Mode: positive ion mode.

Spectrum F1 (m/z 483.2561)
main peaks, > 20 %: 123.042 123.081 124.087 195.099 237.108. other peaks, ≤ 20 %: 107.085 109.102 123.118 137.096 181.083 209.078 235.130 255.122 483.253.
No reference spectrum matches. Tentative formulas, best first: C21H35N6O7+, score 0.10. By mass alone: 137.096 C9H13O+, 124.087 C6H10N3+, 107.085 C8H11+. RT = 11.4 min

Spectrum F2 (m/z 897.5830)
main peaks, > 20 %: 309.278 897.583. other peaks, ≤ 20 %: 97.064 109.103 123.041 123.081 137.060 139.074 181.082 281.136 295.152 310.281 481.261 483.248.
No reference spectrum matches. Formula: undetermined. By mass alone: 97.064 C6H9O+. RT = 11.4 min

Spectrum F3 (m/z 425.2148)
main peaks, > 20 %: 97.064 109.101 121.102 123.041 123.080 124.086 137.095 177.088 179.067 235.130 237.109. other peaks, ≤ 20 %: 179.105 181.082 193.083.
Likely formula C20H34O8 ([M+Na]+, ion C20H34NaO8+). This scan alone may not settle the call. (p = 0.80). RT = 11.5 min.
Peak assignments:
97.064: C6H9O+
109.101: C8H13+
121.102: C9H13+
137.095: C9H13O+
177.088: C9H14NaO2+
179.067: C8H12NaO3+
179.105: C9H16NaO2+
193.083: C9H14NaO3+
235.130: C12H20NaO3+

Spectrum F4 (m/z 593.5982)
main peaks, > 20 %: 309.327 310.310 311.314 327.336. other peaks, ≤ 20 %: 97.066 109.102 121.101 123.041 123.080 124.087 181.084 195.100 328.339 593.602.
[M+H]+ of C38H76N2O2; a weak lead is CCCCCCCCCCCCCCCCCC(=O)NCCNC(=O)CCCCCCCCCCCCCCCCC or something close to it. (p = 0.68). RT = 11.5 min.
Peak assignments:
121.101: C9H13+
309.327: C20H41N2+
310.310: C20H40NO+
327.336: C20H43N2O+
593.602: precursor
Possible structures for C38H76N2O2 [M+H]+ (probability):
CCCCCCCCCCCCCCCCCC(=O)NCCNC(=O)CCCCCCCCCCCCCCCCC, p=0.68
N-(2-aminoethyl)-N-octadecanoyloctadecanamide, CCCCCCCCCCCCCCCCCC(=O)N(CCN)C(=O)CCCCCCCCCCCCCCCCC, p=0.03
CC(C)CCCCCCCCCCCCCCC(=O)NCCNC(=O)CCCCCCCCCCCCCCC(C)C, p=0.03
not listed, p=0.26

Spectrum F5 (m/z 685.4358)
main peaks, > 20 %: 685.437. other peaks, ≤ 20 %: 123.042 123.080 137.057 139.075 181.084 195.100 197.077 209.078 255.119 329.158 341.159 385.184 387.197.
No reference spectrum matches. Formula: undetermined. RT = 11.6 min

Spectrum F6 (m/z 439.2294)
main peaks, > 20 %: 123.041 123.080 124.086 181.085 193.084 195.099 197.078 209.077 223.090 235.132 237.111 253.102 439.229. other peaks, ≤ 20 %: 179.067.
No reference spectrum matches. Formula: undetermined. By mass alone: 124.086 C6H10N3+. RT = 11.7 min

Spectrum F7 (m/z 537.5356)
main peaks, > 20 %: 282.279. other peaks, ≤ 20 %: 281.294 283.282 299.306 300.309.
[M+H]+ of C34H68N2O2; a weak lead is N-[2-(hexadecanoylamino)ethyl]hexadecanamide, CCCCCCCCCCCCCCCC(=O)NCCNC(=O)CCCCCCCCCCCCCCC or something close to it. Likely class: Fatty Acyls. (p = 0.68). RT = 11.8 min.
Peak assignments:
281.294: C18H37N2+
282.279: C18H36NO+
299.306: C18H39N2O+
Possible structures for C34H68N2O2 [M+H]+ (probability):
N-[2-(hexadecanoylamino)ethyl]hexadecanamide, CCCCCCCCCCCCCCCC(=O)NCCNC(=O)CCCCCCCCCCCCCCC, p=0.68
not listed, p=0.32

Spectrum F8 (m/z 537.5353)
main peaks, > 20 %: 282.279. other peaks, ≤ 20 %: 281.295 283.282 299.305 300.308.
[M+H]+ of C34H68N2O2; a weak lead is N-[2-(hexadecanoylamino)ethyl]hexadecanamide, CCCCCCCCCCCCCCCC(=O)NCCNC(=O)CCCCCCCCCCCCCCC or something close to it. Likely class: Fatty Acyls. (p = 0.68). RT = 11.8 min.
Peak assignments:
281.295: C18H37N2+
282.279: C18H36NO+
299.305: C18H39N2O+
Possible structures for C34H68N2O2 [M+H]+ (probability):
N-[2-(hexadecanoylamino)ethyl]hexadecanamide, CCCCCCCCCCCCCCCC(=O)NCCNC(=O)CCCCCCCCCCCCCCC, p=0.68
not listed, p=0.32

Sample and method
Species named by the depositors: Homo sapiens
MS platform: maXis
Extract: ethanol
Method: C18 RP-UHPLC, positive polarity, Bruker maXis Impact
Title: CIAO C18-LC-MS/MS Positive Polarity
MassIVE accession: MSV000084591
